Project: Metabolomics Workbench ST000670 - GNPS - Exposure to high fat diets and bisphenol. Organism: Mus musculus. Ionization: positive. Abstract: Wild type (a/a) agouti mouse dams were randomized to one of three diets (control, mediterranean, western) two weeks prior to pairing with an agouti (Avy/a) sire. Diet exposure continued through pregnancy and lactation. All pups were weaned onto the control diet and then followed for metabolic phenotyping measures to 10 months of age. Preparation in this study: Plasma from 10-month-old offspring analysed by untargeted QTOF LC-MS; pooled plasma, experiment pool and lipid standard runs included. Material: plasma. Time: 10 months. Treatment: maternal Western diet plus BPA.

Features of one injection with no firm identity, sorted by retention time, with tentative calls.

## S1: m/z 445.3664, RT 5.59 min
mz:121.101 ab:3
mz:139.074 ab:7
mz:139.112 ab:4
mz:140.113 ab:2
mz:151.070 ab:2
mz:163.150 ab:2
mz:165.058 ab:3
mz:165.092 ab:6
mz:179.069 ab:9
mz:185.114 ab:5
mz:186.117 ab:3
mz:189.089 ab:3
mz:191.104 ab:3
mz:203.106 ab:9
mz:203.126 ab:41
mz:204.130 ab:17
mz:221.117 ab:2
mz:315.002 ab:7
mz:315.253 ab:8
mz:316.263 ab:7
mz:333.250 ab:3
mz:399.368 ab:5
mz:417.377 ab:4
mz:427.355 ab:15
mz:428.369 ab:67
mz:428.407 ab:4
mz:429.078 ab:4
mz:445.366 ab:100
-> Best ion formula, uncertain: C29H49O3+.

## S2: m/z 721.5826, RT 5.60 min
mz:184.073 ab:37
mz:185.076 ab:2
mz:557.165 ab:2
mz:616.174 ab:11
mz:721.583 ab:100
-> Likely formula C39H81N2O7P ([M+H]+, ion C39H82N2O7P+).
Assigned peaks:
  721.583: C39H82N2O7P+ precursor
  184.073: C5H15NO4P+

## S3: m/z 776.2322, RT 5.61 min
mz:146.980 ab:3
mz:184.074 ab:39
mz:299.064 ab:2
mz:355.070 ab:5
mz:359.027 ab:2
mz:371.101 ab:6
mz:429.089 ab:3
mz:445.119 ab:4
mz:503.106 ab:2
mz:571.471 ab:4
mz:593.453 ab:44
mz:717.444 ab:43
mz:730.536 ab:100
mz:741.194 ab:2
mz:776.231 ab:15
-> Likely siloxane background ion. A better scan would help confirm this.

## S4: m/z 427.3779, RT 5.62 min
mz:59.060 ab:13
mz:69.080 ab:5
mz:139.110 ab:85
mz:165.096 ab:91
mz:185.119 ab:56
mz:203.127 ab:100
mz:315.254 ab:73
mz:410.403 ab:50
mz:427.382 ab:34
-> The ion is C26H51O4+.

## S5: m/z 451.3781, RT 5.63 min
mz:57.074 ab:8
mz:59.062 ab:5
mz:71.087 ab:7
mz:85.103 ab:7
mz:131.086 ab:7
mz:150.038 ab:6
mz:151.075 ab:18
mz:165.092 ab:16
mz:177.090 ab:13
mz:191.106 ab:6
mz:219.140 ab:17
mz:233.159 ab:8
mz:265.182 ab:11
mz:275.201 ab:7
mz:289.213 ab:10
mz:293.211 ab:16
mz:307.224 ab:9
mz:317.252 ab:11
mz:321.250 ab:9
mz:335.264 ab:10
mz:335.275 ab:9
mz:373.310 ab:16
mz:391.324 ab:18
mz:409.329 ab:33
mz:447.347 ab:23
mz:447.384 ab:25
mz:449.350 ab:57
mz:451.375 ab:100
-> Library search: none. No formula scored well. Precursor loses C3H6 to 409.329. Fragments with one fitting formula: 131.086 C10H11+.

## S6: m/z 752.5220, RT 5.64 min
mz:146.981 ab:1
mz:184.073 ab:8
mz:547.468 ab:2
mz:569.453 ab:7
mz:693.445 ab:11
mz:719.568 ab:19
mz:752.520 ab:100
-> Best ion formula, uncertain: C40H76NNaO8P+. Likely class: Glycerophospholipids.
Assigned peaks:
  752.520: C40H76NNaO8P+ precursor
  693.445: C37H67NaO8P+ (loss of C3H9N)
  146.981: C2H5NaO4P+

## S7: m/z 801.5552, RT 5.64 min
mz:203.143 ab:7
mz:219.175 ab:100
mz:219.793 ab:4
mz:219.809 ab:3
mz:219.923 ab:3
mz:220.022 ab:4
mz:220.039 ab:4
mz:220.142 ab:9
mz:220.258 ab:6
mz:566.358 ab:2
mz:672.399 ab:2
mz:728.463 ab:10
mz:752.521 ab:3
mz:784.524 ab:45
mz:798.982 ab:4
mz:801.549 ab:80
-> [M+NH4]+ of C48H69N3O6; best candidate, uncertain: Irganox 3114, CC(C)(C)c1cc(Cn2c(=O)n(Cc3cc(C(C)(C)C)c(O)c(C(C)(C)C)c3)c(=O)n(Cc3cc(C(C)(C)C)c(O)c(C(C)(C)C)c3)c2=O)cc(C(C)(C)C)c1O. Likely class: Benzene and substituted derivatives.
Assigned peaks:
  801.549: C48H73N4O6+ precursor
  784.524: C48H70N3O6+ (loss of NH3)
  728.463: C44H62N3O6+ (loss of C4H11N)
  219.175: C15H23O+
  203.143: C14H19O+
Chance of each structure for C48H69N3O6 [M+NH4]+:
  Irganox 3114, CC(C)(C)c1cc(Cn2c(=O)n(Cc3cc(C(C)(C)C)c(O)c(C(C)(C)C)c3)c(=O)n(Cc3cc(C(C)(C)C)c(O)c(C(C)(C)C)c3)c2=O)cc(C(C)(C)C)c1O 0.66
  none of these 0.34

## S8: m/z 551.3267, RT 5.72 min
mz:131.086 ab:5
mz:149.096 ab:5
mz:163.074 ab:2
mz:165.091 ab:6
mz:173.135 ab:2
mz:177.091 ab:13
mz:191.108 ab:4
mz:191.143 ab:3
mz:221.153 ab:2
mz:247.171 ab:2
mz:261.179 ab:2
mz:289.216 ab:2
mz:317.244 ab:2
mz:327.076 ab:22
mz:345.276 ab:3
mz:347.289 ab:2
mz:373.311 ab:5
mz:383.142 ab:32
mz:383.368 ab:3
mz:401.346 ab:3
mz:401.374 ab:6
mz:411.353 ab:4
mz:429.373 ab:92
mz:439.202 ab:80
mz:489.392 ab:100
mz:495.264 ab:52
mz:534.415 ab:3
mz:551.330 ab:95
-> Best ion formula, uncertain: C34H48O4P+.

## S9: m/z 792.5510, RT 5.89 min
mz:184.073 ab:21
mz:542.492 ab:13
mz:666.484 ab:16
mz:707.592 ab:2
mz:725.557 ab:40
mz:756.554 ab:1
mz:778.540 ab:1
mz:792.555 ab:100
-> Best ion formula, uncertain: C45H79NO8P+.
Assigned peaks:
  792.555: C45H79NO8P+ precursor
  666.484: C38H69NO6P+
  542.492: C36H64NO2+
  184.073: C5H15NO4P+

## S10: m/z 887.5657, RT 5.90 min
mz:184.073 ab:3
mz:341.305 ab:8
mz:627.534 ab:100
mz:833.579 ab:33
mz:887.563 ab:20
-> Likely formula C47H83O13P ([M+H]+, ion C47H84O13P+). Likely class: Glycerophospholipids.
Assigned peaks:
  887.563: C47H84O13P+ precursor
  627.534: C41H71O4+
  341.305: C21H41O3+

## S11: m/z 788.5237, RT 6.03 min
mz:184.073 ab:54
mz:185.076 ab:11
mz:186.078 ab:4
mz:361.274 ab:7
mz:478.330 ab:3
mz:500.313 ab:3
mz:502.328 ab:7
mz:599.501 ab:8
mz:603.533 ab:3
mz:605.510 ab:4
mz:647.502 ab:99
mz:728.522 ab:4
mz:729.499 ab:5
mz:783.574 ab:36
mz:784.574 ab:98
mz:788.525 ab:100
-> The ion is C45H75NO8P+. A better scan would help confirm this.

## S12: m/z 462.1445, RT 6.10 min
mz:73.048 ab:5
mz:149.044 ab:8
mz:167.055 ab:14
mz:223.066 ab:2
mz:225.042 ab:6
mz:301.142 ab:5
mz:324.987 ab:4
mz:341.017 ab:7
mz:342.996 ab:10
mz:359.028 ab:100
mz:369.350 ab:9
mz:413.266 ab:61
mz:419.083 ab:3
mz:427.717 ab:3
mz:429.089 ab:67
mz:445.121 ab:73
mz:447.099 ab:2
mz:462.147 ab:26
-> Likely siloxane background ion.

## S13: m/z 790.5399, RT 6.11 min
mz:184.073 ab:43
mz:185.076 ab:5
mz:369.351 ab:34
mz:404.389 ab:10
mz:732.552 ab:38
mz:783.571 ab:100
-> The ion is C45H77NO8P+.

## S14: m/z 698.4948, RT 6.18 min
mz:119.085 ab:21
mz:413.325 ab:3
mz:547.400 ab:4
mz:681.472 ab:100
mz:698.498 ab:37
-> Best ion formula, uncertain: C42H68NO7+.
Assigned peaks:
  698.498: C42H68NO7+ precursor
  681.472: C42H65O7+ (loss of NH3)
  547.400: C33H55O6+
  119.085: C9H11+
Chance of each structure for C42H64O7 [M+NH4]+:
  CCCCCCCCCCCCCCCCCC(=O)OCC(O)C1OC(c2ccc(C)c(C)c2)OC2COC(c3ccc(C)c(C)c3)OC21 0.14
  none of these 0.86

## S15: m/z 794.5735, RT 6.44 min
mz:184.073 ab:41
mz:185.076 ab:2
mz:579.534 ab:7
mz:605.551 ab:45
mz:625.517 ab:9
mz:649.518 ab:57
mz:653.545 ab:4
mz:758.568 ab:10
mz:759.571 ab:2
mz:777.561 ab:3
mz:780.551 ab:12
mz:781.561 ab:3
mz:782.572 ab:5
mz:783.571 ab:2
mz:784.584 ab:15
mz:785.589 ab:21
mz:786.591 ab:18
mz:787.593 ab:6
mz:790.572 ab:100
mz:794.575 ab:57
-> Best ion formula, uncertain: C45H81NO8P+. Likely class: Glycerophospholipids. A better scan would help confirm this.
Assigned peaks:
  794.575: C45H81NO8P+ precursor
  780.551: C44H79NO8P+ (loss of CH2)
  605.551: C39H73O4+
  579.534: C37H71O4+
  184.073: C5H15NO4P+
